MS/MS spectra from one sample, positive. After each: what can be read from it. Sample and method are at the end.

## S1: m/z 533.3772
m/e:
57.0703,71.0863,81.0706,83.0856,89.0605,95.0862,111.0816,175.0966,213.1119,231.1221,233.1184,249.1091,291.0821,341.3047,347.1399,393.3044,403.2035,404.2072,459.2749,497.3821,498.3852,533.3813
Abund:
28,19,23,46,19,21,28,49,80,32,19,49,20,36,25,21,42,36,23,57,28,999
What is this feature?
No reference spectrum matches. No confident formula. By mass alone: 95.0862 C7H11+, 89.0605 C4H9O2+, 83.0856 C6H11+, 81.0706 C6H9+, 71.0863 C5H11+, 57.0703 C4H9+. RT 5.8 min.

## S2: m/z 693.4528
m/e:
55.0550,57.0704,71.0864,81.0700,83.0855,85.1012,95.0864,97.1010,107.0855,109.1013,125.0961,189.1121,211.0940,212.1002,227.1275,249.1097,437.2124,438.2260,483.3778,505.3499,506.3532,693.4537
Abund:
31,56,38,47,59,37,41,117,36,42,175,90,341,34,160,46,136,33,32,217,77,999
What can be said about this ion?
Tentative composition C37H66NaO10+. RT 5.8 min.
Fragment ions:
- 55.0550 C4H7+
- 57.0704 C4H9+
- 71.0864 C5H11+
- 81.0700 C6H9+
- 83.0855 C6H11+
- 85.1012 C6H13+
- 95.0864 C7H11+
- 97.1010 C7H13+
- 107.0855 C8H11+
- 109.1013 C8H13+
- 189.1121 C9H17O4+
- 211.0940 C9H16NaO4+
- 227.1275 C12H19O4+
- 249.1097 C12H18NaO4+
- 437.2124 C21H34NaO8+
- 483.3778 C30H52NaO3+
- 693.4537 C37H66NaO10+ (precursor)

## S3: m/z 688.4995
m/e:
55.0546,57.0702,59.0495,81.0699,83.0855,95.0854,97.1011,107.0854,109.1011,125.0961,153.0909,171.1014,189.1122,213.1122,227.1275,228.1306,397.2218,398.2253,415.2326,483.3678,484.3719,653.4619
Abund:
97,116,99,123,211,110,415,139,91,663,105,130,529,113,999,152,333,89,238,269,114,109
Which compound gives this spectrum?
Tentative composition C37H70NO10+. RT 5.8 min.
Fragment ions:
- 55.0546 C4H7+
- 57.0702 C4H9+
- 59.0495 C3H7O+
- 81.0699 C6H9+
- 83.0855 C6H11+
- 95.0854 C7H11+
- 97.1011 C7H13+
- 107.0854 C8H11+
- 109.1011 C8H13+
- 153.0909 C9H13O2+
- 171.1014 C9H15O3+
- 189.1122 C9H17O4+
- 213.1122 C11H17O4+
- 227.1275 C12H19O4+
- 415.2326 C21H35O8+
- 483.3678 C28H51O6+
- 653.4619 C37H65O9+

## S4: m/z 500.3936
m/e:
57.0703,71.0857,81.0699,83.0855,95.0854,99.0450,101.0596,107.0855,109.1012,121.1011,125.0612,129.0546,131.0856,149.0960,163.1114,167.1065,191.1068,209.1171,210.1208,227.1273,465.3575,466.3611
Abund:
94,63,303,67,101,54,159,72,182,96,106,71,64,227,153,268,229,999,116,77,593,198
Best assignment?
Ion C28H54NO6+, likely [M+NH4]+ of C28H50O6; structure open. A better scan would help confirm this. RT 5.8 min.
Fragment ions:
- 57.0703 C4H9+
- 71.0857 C5H11+
- 81.0699 C6H9+
- 83.0855 C6H11+
- 95.0854 C7H11+
- 99.0450 C5H7O2+
- 101.0596 C5H9O2+
- 107.0855 C8H11+
- 109.1012 C8H13+
- 121.1011 C9H13+
- 129.0546 C6H9O3+
- 131.0856 C10H11+
- 149.0960 C10H13O+
- 163.1114 C11H15O+
- 167.1065 C10H15O2+
- 191.1068 C12H15O2+
- 209.1171 C12H17O3+
- 227.1273 C12H19O4+
- 465.3575 C28H49O5+

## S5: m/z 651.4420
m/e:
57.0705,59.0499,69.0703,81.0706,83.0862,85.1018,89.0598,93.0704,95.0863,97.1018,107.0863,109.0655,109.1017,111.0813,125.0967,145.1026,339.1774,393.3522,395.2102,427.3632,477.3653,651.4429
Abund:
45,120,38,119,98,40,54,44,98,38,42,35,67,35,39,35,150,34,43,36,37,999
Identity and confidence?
Tentative composition C35H64NaO9+. RT 5.8 min.
Fragment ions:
- 57.0705 C4H9+
- 59.0499 C3H7O+
- 69.0703 C5H9+
- 81.0706 C6H9+
- 83.0862 C6H11+
- 85.1018 C6H13+
- 93.0704 C7H9+
- 95.0863 C7H11+
- 97.1018 C7H13+
- 107.0863 C8H11+
- 109.0655 C7H9O+
- 109.1017 C8H13+
- 111.0813 C7H11O+
- 339.1774 C16H28NaO6+
- 651.4429 C35H64NaO9+ (precursor)

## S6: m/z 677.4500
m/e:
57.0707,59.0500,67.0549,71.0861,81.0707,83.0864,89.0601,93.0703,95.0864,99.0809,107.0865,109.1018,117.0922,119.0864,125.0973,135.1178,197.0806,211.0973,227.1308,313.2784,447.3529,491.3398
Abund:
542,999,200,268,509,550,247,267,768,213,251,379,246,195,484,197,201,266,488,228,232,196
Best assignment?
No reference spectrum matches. No confident formula. By mass alone: 135.1178 C10H15+, 119.0864 C9H11+, 109.1018 C8H13+, 107.0865 C8H11+, 99.0809 C6H11O+, 95.0864 C7H11+, 93.0703 C7H9+, 89.0601 C4H9O2+, 83.0864 C6H11+, 81.0707 C6H9+, 71.0861 C5H11+, 67.0549 C5H7+, 59.0500 C3H7O+, 57.0707 C4H9+. RT 5.8 min.

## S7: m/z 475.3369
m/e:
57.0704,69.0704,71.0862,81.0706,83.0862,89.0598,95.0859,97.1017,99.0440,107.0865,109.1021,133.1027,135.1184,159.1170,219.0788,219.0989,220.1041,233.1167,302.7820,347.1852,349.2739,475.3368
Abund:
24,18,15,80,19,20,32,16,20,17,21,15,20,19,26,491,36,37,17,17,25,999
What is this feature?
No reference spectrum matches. Candidate ion formulas, none certain: C24H47N2O7+ (score 0.22, explains 89%). By mass alone: 95.0859 C7H11+, 81.0706 C6H9+. RT 5.8 min.

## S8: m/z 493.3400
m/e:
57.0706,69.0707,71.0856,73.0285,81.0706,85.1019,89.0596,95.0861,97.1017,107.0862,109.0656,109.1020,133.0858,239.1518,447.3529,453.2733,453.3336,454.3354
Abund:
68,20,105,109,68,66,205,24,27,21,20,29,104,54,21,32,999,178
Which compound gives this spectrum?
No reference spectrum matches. No confident formula. By mass alone: 89.0596 C4H9O2+, 85.1019 C6H13+, 81.0706 C6H9+, 73.0285 C3H5O2+, 71.0856 C5H11+, 57.0706 C4H9+. RT 5.8 min.

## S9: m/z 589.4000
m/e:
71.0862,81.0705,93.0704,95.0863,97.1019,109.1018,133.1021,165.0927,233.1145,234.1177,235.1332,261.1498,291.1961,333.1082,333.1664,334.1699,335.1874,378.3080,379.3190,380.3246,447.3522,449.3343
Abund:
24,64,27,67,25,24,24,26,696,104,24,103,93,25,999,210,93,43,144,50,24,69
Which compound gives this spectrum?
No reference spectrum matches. No confident formula. By mass alone: 95.0863 C7H11+, 81.0705 C6H9+. RT 5.8 min.

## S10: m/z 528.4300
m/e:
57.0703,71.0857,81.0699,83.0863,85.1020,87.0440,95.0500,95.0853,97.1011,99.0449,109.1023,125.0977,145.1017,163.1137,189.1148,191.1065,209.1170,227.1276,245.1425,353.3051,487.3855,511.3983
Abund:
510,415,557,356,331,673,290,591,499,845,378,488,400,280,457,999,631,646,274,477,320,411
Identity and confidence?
Tentative composition C30H58NO6+. RT 5.8 min.
Fragment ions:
- 57.0703 C4H9+
- 71.0857 C5H11+
- 81.0699 C6H9+
- 83.0863 C6H11+
- 85.1020 C6H13+
- 87.0440 C4H7O2+
- 95.0500 C6H7O+
- 95.0853 C7H11+
- 97.1011 C7H13+
- 99.0449 C5H7O2+
- 109.1023 C8H13+
- 145.1017 C11H13+
- 189.1148 C12H15NO+•
- 191.1065 C12H15O2+
- 209.1170 C12H17O3+
- 227.1276 C12H19O4+
- 245.1425 C15H19NO2+•
- 353.3051 C22H41O3+
- 511.3983 C30H55O6+

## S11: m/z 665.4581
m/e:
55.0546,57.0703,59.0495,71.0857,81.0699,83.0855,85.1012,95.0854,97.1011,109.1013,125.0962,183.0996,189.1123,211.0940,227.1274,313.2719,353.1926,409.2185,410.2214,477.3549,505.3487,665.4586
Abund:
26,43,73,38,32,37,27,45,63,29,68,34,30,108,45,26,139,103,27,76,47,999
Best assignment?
Tentative composition C36H66NaO9+. RT 5.8 min.
Fragment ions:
- 55.0546 C4H7+
- 57.0703 C4H9+
- 59.0495 C3H7O+
- 71.0857 C5H11+
- 81.0699 C6H9+
- 83.0855 C6H11+
- 85.1012 C6H13+
- 95.0854 C7H11+
- 97.1011 C7H13+
- 109.1013 C8H13+
- 183.0996 C8H16NaO3+
- 189.1123 C9H17O4+
- 211.0940 C9H16NaO4+
- 227.1274 C12H19O4+
- 313.2719 C19H37O3+
- 353.1926 C17H30NaO6+
- 409.2185 C20H34NaO7+
- 505.3487 C28H50NaO6+
- 665.4586 C36H66NaO9+ (precursor)

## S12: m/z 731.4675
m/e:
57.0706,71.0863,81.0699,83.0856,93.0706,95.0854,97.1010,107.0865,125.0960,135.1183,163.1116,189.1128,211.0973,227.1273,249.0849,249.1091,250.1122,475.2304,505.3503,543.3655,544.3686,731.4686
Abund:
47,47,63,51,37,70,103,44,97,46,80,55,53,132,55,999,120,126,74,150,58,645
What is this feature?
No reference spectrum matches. No confident formula. By mass alone: 97.1010 C7H13+, 95.0854 C7H11+, 83.0856 C6H11+, 81.0699 C6H9+. RT 5.9 min.

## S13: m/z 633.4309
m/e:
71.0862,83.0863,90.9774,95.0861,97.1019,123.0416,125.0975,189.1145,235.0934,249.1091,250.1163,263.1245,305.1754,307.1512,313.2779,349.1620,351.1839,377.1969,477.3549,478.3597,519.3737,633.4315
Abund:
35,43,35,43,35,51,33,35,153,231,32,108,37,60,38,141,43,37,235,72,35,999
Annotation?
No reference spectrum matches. No confident formula. By mass alone: 97.1019 C7H13+, 95.0861 C7H11+, 83.0863 C6H11+, 71.0862 C5H11+. RT 5.9 min.

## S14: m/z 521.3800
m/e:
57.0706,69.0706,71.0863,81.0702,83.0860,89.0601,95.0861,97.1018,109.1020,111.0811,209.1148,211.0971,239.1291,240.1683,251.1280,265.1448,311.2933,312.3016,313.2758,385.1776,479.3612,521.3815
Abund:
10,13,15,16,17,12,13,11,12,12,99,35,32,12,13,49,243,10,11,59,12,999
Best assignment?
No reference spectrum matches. No confident formula. By mass alone: 109.1020 C8H13+, 95.0861 C7H11+, 89.0601 C4H9O2+, 83.0860 C6H11+, 81.0702 C6H9+, 71.0863 C5H11+, 69.0706 C5H9+. RT 5.9 min.

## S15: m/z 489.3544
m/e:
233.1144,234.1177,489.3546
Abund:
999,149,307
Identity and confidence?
Tentative composition C28H50NaO5+. RT 5.9 min.
Fragment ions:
- 233.1144 C12H18NaO3+
- 489.3546 C28H50NaO5+ (precursor)

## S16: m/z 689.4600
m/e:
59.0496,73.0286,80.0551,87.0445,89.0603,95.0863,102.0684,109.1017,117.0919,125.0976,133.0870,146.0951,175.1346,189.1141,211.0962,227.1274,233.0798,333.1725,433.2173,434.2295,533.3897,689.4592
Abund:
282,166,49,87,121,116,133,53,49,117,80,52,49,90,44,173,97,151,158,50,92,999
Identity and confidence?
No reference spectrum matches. No confident formula. By mass alone: 117.0919 C6H13O2+, 109.1017 C8H13+, 95.0863 C7H11+, 89.0603 C4H9O2+, 87.0445 C4H7O2+, 73.0286 C3H5O2+, 59.0496 C3H7O+. RT 5.9 min.

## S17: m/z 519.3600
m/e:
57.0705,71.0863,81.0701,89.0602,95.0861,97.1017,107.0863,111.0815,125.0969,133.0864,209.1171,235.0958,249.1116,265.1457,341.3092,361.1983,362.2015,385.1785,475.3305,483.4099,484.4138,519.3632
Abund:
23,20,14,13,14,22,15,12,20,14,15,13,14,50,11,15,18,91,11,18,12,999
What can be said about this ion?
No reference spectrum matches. No confident formula. By mass alone: 133.0864 C6H13O3+, 111.0815 C7H11O+, 107.0863 C8H11+, 97.1017 C7H13+, 95.0861 C7H11+, 89.0602 C4H9O2+, 81.0701 C6H9+, 71.0863 C5H11+, 57.0705 C4H9+. RT 5.9 min.

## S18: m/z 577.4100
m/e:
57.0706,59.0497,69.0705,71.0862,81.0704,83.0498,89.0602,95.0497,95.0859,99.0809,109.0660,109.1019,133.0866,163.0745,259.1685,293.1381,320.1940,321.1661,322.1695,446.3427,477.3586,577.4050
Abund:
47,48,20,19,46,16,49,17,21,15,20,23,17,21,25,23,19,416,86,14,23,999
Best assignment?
Tentative composition C32H58NaO7+. RT 5.9 min.
Fragment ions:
- 57.0706 C4H9+
- 59.0497 C3H7O+
- 69.0705 C5H9+
- 71.0862 C5H11+
- 81.0704 C6H9+
- 95.0497 C6H7O+
- 95.0859 C7H11+
- 109.1019 C8H13+
- 163.0745 C10H11O2+
- 293.1381 C16H21O5+
- 321.1661 C16H26NaO5+
- 477.3586 C29H49O5+
- 577.4050 C32H58NaO7+ (precursor)

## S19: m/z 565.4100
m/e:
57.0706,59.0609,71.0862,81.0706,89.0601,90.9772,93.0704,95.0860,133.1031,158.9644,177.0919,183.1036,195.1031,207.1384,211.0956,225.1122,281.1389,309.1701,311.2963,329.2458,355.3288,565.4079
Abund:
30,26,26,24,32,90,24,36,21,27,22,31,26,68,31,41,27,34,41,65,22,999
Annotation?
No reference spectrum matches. No confident formula. By mass alone: 95.0860 C7H11+, 93.0704 C7H9+, 89.0601 C4H9O2+, 81.0706 C6H9+, 71.0862 C5H11+, 59.0609 C2H7N2+, 57.0706 C4H9+. RT 5.9 min.

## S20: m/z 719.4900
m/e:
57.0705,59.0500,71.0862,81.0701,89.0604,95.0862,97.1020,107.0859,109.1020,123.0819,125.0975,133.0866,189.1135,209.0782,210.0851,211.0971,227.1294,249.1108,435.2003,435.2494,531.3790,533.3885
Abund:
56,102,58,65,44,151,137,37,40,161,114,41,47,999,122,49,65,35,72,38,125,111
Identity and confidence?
Tentative composition C36H72NaO12+. Another ion of the same compound would help confirm this. RT 5.9 min.
Fragment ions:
- 57.0705 C4H9+
- 59.0500 C3H7O+
- 71.0862 C5H11+
- 81.0701 C6H9+
- 89.0604 C4H9O2+
- 95.0862 C7H11+
- 97.1020 C7H13+
- 133.0866 C6H13O3+
- 211.0971 C11H15O4+

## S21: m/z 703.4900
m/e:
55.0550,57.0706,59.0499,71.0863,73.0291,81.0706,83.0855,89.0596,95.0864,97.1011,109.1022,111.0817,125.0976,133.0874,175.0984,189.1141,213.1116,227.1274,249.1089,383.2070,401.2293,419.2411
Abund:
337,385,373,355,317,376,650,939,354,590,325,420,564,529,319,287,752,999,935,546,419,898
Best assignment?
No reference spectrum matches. No confident formula. By mass alone: 109.1022 C8H13+, 97.1011 C7H13+, 95.0864 C7H11+, 89.0596 C4H9O2+, 83.0855 C6H11+, 81.0706 C6H9+, 73.0291 C3H5O2+, 71.0863 C5H11+, 59.0499 C3H7O+, 57.0706 C4H9+, 55.0550 C4H7+. RT 5.9 min.

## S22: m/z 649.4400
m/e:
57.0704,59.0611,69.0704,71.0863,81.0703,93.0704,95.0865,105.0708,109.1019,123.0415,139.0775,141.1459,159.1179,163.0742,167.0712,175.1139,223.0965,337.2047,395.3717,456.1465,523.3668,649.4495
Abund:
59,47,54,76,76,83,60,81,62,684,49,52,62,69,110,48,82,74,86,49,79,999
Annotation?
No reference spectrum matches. No confident formula. By mass alone: 159.1179 C12H15+, 109.1019 C8H13+, 105.0708 C8H9+, 95.0865 C7H11+, 93.0704 C7H9+, 81.0703 C6H9+, 71.0863 C5H11+, 69.0704 C5H9+, 59.0611 C2H7N2+, 57.0704 C4H9+. RT 5.9 min.

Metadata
Source: Homo sapiens
MS platform: Q Exactive
Preparation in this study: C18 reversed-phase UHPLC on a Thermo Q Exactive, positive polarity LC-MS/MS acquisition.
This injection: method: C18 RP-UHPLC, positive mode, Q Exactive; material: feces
Data set: ONR HumanStudy
Accession: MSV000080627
